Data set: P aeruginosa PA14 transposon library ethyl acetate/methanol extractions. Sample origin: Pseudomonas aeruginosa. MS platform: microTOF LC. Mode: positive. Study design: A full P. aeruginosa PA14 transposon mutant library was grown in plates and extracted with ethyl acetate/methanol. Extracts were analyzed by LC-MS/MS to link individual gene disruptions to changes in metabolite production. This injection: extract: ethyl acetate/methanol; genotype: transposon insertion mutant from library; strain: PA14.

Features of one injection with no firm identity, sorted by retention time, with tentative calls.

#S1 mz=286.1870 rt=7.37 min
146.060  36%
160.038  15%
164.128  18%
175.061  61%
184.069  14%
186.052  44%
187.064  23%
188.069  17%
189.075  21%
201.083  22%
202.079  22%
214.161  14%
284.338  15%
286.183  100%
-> Likely calcium adduct ion: CaC17H28N+. This scan alone may not settle the call. (p = 0.68)

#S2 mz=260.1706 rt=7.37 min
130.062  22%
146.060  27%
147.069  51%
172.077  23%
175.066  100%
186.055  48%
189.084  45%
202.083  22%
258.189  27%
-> Likely calcium adduct ion: CaC15H26N+. (p = 0.73)

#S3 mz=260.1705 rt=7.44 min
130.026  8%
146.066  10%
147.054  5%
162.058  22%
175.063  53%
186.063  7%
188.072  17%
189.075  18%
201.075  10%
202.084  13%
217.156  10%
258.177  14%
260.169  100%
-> Likely calcium adduct ion: CaC15H26N+. This scan alone may not settle the call. (p = 0.71)

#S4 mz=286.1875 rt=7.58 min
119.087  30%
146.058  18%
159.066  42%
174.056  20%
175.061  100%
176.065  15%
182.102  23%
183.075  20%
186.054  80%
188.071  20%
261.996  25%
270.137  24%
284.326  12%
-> Likely calcium adduct ion: CaC17H28N+. This scan alone may not settle the call. (p = 0.68)

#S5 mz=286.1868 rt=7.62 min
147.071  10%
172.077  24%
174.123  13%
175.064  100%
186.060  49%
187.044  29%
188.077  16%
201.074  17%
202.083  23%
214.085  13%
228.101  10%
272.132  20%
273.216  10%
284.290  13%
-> Likely calcium adduct ion: CaC17H28N+. This scan alone may not settle the call. (p = 0.69)

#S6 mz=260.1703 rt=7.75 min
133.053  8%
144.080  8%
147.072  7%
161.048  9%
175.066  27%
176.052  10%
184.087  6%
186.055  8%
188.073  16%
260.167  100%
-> Likely calcium adduct ion: CaC15H26N+. This scan alone may not settle the call. (p = 0.76)

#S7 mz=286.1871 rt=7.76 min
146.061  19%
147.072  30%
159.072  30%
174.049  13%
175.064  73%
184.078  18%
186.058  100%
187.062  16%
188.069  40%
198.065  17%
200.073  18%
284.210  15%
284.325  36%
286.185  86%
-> Likely calcium adduct ion: CaC17H28N+. This scan alone may not settle the call. (p = 0.68)

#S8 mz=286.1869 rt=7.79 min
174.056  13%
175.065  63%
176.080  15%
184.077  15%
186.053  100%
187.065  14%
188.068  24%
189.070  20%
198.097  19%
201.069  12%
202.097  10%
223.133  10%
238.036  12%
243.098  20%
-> Likely calcium adduct ion: CaC17H28N+. This scan alone may not settle the call. (p = 0.69)

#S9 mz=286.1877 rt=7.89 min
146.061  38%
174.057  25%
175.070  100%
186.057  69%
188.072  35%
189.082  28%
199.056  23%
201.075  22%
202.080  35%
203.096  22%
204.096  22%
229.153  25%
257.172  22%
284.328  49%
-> Likely calcium adduct ion: CaC17H28N+. This scan alone may not settle the call. (p = 0.61)

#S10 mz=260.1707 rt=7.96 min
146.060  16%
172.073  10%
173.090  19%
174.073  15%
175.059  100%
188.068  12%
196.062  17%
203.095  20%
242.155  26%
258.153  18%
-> Likely calcium adduct ion: CaC15H26N+. This scan alone may not settle the call. (p = 0.69)

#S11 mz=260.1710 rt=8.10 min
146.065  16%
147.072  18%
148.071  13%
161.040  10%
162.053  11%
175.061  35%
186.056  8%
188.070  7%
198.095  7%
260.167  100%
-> Likely calcium adduct ion: CaC15H26N+. This scan alone may not settle the call. (p = 0.70)

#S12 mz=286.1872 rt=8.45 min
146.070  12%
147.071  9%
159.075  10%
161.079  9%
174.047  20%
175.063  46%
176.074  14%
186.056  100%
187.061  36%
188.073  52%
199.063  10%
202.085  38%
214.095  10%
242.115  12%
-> Likely calcium adduct ion: CaC17H28N+. (p = 0.81)

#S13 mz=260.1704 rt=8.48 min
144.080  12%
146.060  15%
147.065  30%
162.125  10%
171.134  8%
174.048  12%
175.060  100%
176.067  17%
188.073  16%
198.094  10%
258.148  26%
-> Likely calcium adduct ion: CaC15H26N+. This scan alone may not settle the call. (p = 0.65)
